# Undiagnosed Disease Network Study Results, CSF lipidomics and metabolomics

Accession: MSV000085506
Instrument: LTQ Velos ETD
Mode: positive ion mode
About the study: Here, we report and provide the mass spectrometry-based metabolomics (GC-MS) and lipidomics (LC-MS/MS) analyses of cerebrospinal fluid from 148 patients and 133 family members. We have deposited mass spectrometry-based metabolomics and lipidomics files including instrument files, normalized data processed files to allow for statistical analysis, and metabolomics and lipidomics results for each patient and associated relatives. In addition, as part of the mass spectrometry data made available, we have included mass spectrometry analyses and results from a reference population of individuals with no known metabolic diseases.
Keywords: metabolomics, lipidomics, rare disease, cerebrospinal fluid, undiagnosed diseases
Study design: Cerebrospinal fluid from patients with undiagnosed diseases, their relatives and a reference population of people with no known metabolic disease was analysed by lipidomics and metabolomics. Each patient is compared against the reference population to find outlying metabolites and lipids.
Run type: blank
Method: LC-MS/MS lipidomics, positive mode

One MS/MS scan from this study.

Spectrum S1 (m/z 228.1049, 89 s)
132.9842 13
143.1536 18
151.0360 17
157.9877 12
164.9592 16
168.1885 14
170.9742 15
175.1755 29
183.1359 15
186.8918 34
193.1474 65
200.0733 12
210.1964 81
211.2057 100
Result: Precursor loses C2H4 to 200.0733. Formula: undetermined. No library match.
